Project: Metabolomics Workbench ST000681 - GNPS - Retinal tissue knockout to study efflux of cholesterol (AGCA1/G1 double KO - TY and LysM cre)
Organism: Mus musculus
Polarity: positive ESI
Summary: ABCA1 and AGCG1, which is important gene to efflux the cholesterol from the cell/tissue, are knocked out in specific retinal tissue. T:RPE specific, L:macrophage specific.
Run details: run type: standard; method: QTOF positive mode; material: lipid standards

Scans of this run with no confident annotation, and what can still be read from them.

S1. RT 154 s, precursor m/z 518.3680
381.3008 1000 C23H41O4+ (C4H11NO4 lost)
159.0647 879 C7H11O4+
518.3696 537 precursor
301.1402 494
441.3205 348 C25H45O6+ (C2H7NO2 lost)
469.3192 163 C26H45O7+ (CH7NO lost)
501.3420 122 C27H49O8+ (NH3 lost)
483.3665 116
469.2290 85
265.2524 62 C18H33O+
Result: Tentatively 2,3-diacetyloxypropyl 12-acetyloxyoctadecanoate, CCCCCCC(CCCCCCCCCCC(=O)OCC(COC(C)=O)OC(C)=O)OC(C)=O or a related isomer (C27H48O8, [M+NH4]+). Confidence 0.52.
Candidates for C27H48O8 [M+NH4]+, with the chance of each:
  2,3-diacetyloxypropyl 12-acetyloxyoctadecanoate, CCCCCCC(CCCCCCCCCCC(=O)OCC(COC(C)=O)OC(C)=O)OC(C)=O (22%)
  1,3-diacetyloxypropan-2-yl 12-acetyloxyoctadecanoate, CCCCCCC(CCCCCCCCCCC(=O)OC(COC(C)=O)COC(C)=O)OC(C)=O (7%)
  2,3-diacetyloxypropyl 10-acetyloxyoctadecanoate, CCCCCCCCC(CCCCCCCCC(=O)OCC(COC(C)=O)OC(C)=O)OC(C)=O (4%)
  none of these (67%)

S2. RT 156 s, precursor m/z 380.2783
102.1276 1000
149.0231 995 C8H5O3+
371.2023 336
251.0463 122
195.1205 80
279.1020 64
205.0864 59 C12H13O3+ (C10H25NO lost)
60.0823 57
279.1542 56
371.1542 46
Result: Ion formula probably C22H38NO4+. Likely class: Benzene and substituted derivatives. Confidence 0.86.

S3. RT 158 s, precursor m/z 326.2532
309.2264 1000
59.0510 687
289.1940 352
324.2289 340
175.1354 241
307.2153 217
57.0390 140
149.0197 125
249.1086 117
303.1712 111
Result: Ion formula probably C15H36NO6+. The call may need more than this one scan. Much of the strong signal is not assigned to this ion.

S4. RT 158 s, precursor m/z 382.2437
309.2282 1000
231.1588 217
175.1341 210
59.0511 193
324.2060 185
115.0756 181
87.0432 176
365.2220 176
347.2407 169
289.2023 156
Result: Small ions: 87.0432 C4H7O2+. Ranked ion formulas (unconfirmed): C17H36NO8+, score 0.17. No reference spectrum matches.

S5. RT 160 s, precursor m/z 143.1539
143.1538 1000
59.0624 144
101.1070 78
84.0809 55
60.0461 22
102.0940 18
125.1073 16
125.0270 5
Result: Ion C8H19N2+, likely [M+H]+ of C8H18N2; structure open.

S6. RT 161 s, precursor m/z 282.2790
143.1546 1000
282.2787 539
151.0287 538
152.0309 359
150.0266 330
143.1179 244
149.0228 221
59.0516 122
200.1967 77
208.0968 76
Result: Ion formula probably C18H36NO+. Much of the strong signal is not assigned to this ion.

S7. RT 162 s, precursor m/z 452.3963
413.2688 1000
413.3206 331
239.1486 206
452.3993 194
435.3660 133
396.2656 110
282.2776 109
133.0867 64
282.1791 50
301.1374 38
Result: Ion formula probably C24H54NO6+. A better scan would help confirm this. Much of the strong signal is not assigned to this ion.

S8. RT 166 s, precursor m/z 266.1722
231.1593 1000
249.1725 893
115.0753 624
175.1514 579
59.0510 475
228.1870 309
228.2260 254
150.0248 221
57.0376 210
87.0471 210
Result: Formula: undetermined. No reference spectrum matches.

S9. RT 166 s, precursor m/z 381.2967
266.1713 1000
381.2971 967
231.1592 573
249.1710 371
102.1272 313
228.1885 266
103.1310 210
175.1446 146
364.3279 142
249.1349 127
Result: The ion is C23H41O4+. Possibly formed in the source. Much of the strong signal is not assigned to this ion.

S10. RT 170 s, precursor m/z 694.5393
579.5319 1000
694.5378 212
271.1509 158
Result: Ion formula probably C37H77NO8P+. A better scan would help confirm this.

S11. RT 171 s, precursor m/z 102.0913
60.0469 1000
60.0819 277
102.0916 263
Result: Ion formula probably C5H12NO+.

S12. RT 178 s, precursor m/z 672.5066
672.5028 1000 precursor
637.4663 285 C37H65O8+ (H2O + NH3 lost)
399.2372 220 C21H35O7+
483.3677 156 C28H51O6+ (C9H19NO3 lost)
467.3725 151 C28H51O5+
227.1265 99 C12H19O4+
381.2267 85
655.4826 57 C37H67O9+ (NH3 lost)
189.1113 23 C9H17O4+
655.4035 16
Result: Ion formula probably C37H70NO9+.

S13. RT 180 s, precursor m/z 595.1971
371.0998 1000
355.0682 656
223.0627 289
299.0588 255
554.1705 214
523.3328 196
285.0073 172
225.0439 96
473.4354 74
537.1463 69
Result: Likely siloxane background ion. Confidence 0.95.

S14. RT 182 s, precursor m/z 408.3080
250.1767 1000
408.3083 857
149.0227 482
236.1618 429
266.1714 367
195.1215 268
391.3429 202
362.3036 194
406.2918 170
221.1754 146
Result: Ion formula probably C24H42NO4+. A better scan would help confirm this. Much of the strong signal is not assigned to this ion.

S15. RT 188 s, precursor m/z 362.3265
327.2890 1000 C20H39O3+ (H2O + NH3 lost)
345.2994 612 C20H41O4+ (NH3 lost)
253.2519 283 C17H33O+ (C3H11NO3 lost)
362.3260 105 precursor
271.2618 68 C17H35O2+ (C3H9NO2 lost)
57.0723 32
71.0869 32
Result: Probably MG 17:0, C20H40O4, as [M+NH4]+. Confidence 0.83.

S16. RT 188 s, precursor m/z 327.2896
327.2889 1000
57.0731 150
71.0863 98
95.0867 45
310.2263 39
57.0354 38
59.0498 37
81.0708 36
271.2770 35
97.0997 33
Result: The ion is C20H39O3+.

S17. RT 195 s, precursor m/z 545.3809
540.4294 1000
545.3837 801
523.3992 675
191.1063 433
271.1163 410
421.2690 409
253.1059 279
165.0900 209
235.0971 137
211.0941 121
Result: Ion formula probably C31H54NaO6+. A better scan would help confirm this.

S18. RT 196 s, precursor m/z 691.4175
413.2649 1000
301.1401 437 C16H22NaO4+
672.5018 327
545.3799 277
691.4208 275 precursor
540.4271 110
399.2357 100
637.4667 98
523.3986 95
483.3669 52
Result: Ion formula probably C40H60NaO8+. A better scan would help confirm this. Confidence 0.57.
Candidates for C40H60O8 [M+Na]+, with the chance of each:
  CCC(C)C(=O)c1c(O)c(CC=C(C)C)c(O)c(C(CCCCC(C)C)c2c(O)c(CC=C(C)C)c(O)c(C(O)C(C)CC)c2O)c1O (in silico) (10%)
  none of these (90%)

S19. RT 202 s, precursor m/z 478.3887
88.1130 1000 C5H14N+
478.3881 324 precursor
449.3396 156
Result: Ion formula probably C29H52NO4+. Likely class: Steroids and steroid derivatives. Confidence 0.58.

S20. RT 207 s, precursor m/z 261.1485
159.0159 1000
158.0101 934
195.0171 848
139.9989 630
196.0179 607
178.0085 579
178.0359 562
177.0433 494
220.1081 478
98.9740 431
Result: Ion formula probably C16H21O3+. A better scan would help confirm this.

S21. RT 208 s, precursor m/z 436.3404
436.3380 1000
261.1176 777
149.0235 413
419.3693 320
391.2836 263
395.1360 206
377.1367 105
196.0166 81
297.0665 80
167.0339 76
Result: Ion formula probably C26H46NO4+. A better scan would help confirm this.

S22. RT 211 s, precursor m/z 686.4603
391.2829 1000 C24H39O4+
279.1593 376 C16H23O4+
149.0227 331 C8H5O3+
205.0854 92 C12H13O3+
167.0336 89 C8H7O4+
Result: Ion formula probably C40H64NO8+. Another ion of the same compound would help confirm this. Confidence 0.64.

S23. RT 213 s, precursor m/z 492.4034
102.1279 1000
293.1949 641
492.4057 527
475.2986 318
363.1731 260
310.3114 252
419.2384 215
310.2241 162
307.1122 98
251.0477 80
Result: Ion formula probably C30H54NO4+. A better scan would help confirm this.

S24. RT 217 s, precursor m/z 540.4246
478.3875 1000 C29H52NO4+ (C2H6O2 lost)
540.4260 646 precursor
523.3994 435 C31H55O6+ (NH3 lost)
191.1064 291 C12H15O2+
271.1175 246 C13H19O6+
253.1068 239 C13H17O5+
165.0910 143 C10H13O2+
235.0953 106 C13H15O4+
211.0970 91 C11H15O4+
209.1174 52 C12H17O3+
Result: Ion formula probably C31H58NO6+. Confidence 0.69.

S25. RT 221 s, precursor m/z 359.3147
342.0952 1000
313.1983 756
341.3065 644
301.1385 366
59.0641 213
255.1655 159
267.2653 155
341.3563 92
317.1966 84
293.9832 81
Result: The ion is C21H43O4+. A better scan would help confirm this.

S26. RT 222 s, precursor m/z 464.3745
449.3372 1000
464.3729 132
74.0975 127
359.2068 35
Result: Ion formula probably C28H50NO4+. A better scan would help confirm this. Much of the strong signal is not assigned to this ion.

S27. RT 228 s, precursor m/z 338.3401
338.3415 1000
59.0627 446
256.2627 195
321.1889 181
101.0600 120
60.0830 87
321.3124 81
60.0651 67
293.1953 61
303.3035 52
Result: Ion formula probably C22H44NO+. A better scan would help confirm this.

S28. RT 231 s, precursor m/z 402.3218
402.3203 1000 precursor
312.3257 437 C20H42NO+ (C2H2O4 lost)
385.2929 277 C22H41O5+ (NH3 lost)
340.3564 24
301.1404 22
312.2012 21
295.1890 20
283.2624 16
312.2522 15
367.3170 15
Result: Ion formula probably C22H44NO5+. Confidence 0.52.

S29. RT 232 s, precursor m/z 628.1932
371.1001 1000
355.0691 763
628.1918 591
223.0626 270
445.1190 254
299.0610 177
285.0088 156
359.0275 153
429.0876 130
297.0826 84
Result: Likely siloxane background ion. Confidence 0.95.

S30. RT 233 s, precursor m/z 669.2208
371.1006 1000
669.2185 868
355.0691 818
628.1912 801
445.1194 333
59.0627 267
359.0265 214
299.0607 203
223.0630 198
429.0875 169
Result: Likely siloxane background ion. Confidence 0.95.

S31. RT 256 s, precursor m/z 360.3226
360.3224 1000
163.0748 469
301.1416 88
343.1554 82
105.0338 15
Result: Ion formula probably C22H43NNaO+. Another ion of the same compound would help confirm this.

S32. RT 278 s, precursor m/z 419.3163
419.3149 1000 precursor
149.0227 913 C8H5O3+
293.1744 153 C17H25O4+ (C9H18 lost)
275.1638 123 C17H23O3+ (C9H20O lost)
71.0869 107
167.0337 75 C8H7O4+
85.1022 58 C6H13+
57.0729 53
127.1482 44 C9H19+
Result: Likely Diisononyl phthalate, CC(C)CCCCCCOC(=O)c1ccccc1C(=O)OCCCCCCC(C)C or a close isomer (C26H42O4, [M+H]+). Likely class: Benzene and substituted derivatives. Confidence 0.76.
Candidates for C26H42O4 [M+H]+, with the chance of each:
  Diisononyl phthalate, CC(C)CCCCCCOC(=O)c1ccccc1C(=O)OCCCCCCC(C)C (76%)
  Bis(3,5,5-trimethylhexyl) phthalate, CC(CCOC(=O)c1ccccc1C(=O)OCCC(C)CC(C)(C)C)CC(C)(C)C (8%)
  none of these (16%)

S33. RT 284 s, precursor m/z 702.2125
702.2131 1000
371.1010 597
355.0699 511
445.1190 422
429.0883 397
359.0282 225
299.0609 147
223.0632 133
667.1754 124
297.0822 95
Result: Likely siloxane background ion. Confidence 0.95.

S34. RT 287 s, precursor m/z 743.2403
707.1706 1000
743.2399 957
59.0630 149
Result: Likely siloxane background ion. A better scan would help confirm this. Confidence 0.93.
